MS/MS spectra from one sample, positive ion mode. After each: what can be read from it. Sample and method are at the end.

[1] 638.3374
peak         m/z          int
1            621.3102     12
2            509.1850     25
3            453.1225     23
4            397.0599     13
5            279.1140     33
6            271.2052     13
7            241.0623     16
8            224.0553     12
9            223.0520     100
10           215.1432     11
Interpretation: Tentatively CC(C)(C)c1ccc(OP2OCC3(CO2)COP(=O)(Oc2ccc(C(C)(C)C)cc2C(C)(C)C)OC3)c(C(C)(C)C)c1 (C33H50O7P2, [M+NH4]+). RT 8.4 min.
Annotated peaks: 215.1432 C15H19O+; 223.0520 C11H12O3P+; 241.0623 C11H14O4P+; 271.2052 C19H27O+; 279.1140 C15H20O3P+; 397.0599 C17H19O7P2+; 453.1225 C21H27O7P2+; 509.1850 C25H35O7P2+; 621.3102 C33H51O7P2+ loss of NH3
Possible structures for C33H50O7P2 [M+NH4]+ (probability): 54% CC(C)(C)c1ccc(OP2OCC3(CO2)COP(=O)(Oc2ccc(C(C)(C)C)cc2C(C)(C)C)OC3)c(C(C)(C)C)c1; 46% other

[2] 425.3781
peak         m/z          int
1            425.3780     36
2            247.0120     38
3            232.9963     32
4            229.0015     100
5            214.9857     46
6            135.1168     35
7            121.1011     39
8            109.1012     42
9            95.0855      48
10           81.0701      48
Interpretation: Tentative composition C30H49O+. RT 8.4 min.
Annotated peaks: 81.0701 C6H9+; 95.0855 C7H11+; 109.1012 C8H13+; 425.3780 C30H49O+ (precursor)

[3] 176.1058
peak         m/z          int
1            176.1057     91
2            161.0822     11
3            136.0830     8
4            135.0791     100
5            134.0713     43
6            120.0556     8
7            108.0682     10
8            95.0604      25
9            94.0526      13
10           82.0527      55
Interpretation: By mass alone: 161.0822 C8H9N4+, 134.0713 C7H8N3+, 120.0556 C6H6N3+. RT 8.4 min.

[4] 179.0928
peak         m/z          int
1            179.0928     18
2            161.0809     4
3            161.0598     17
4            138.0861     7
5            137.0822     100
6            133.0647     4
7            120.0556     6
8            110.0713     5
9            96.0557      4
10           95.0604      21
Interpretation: Likely formula C8H10N4O ([M+H]+, ion C8H11N4O+). RT 8.4 min.
Annotated peaks: 95.0604 C5H7N2+ loss of C3H4N2O; 96.0557 C4H6N3+ loss of C4H5NO; 110.0713 C5H8N3+ loss of C3H3NO; 120.0556 C6H6N3+ loss of C2H5NO; 137.0822 C6H9N4+ loss of C2H2O; 179.0928 C8H11N4O+ (precursor)

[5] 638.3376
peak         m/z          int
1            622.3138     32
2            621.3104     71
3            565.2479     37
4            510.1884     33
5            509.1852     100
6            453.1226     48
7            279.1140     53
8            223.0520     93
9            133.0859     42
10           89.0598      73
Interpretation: Tentatively CC(C)(C)c1ccc(OP2OCC3(CO2)COP(=O)(Oc2ccc(C(C)(C)C)cc2C(C)(C)C)OC3)c(C(C)(C)C)c1 (C33H50O7P2, [M+NH4]+). RT 8.5 min.
Annotated peaks: 223.0520 C11H12O3P+; 279.1140 C15H20O3P+; 453.1226 C21H27O7P2+; 509.1852 C25H35O7P2+; 565.2479 C29H43O7P2+ loss of C4H11N; 621.3104 C33H51O7P2+ loss of NH3
Possible structures for C33H50O7P2 [M+NH4]+ (probability): 52% CC(C)(C)c1ccc(OP2OCC3(CO2)COP(=O)(Oc2ccc(C(C)(C)C)cc2C(C)(C)C)OC3)c(C(C)(C)C)c1; 48% other

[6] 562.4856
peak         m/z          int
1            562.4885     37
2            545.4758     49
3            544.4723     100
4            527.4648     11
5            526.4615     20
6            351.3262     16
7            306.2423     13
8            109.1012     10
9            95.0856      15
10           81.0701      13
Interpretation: Tentatively the lipid Cer 35:4;O3 (C35H63NO4, [M+H]+). RT 8.5 min.
Annotated peaks: 81.0701 C6H9+; 95.0856 C7H11+; 109.1012 C8H13+; 306.2423 C19H32NO2+; 351.3262 C23H43O2+; 526.4615 C35H60NO2+ loss of 2 H2O; 544.4723 C35H62NO3+ loss of H2O; 562.4885 C35H64NO4+ (precursor)

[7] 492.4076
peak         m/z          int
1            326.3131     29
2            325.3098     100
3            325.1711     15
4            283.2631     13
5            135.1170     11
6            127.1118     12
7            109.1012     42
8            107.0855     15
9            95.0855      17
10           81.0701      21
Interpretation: Likely formula C30H50O4 ([M+NH4]+, ion C30H54NO4+). Likely class: Prenol lipids. A better scan would help confirm this. RT 8.5 min.
Annotated peaks: 81.0701 C6H9+; 95.0855 C7H11+; 107.0855 C8H11+; 109.1012 C8H13+; 127.1118 C8H15O+; 283.2631 C18H35O2+; 325.3098 C21H41O2+
Possible structures for C30H50O4 [M+NH4]+ (probability): 28% eichlerianic acid, C=C(C)C1CCC2(C)C(CCC3C(C4(C)CCC(C(C)(C)O)O4)CCC32C)C1(C)CCC(=O)O; 4% CC(C)=CCCC(C)=CCCC(C)=CCCC=C(C)CC=CC1(C)CCC(C(C)(C)OO)OO1; 4% C=C(C)C(=O)CCC(C)(O)C1CCC2(C)C1C(O)CC1C3(C)CCC(O)C(C)(C)C3CCC12C; 64% other

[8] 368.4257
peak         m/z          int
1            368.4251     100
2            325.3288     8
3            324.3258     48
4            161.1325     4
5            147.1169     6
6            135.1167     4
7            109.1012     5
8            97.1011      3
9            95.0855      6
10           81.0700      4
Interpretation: By mass alone: 161.1325 C12H17+, 147.1169 C11H15+, 109.1012 C8H13+, 97.1011 C7H13+, 95.0855 C7H11+, 81.0700 C6H9+. RT 8.5 min.

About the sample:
The study covers: Homo sapiens, Propionibacterium acnes
MS platform: Q Exactive
Preparation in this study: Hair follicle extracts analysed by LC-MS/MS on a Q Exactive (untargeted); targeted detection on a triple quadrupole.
Project: hair follicles propimycin detection
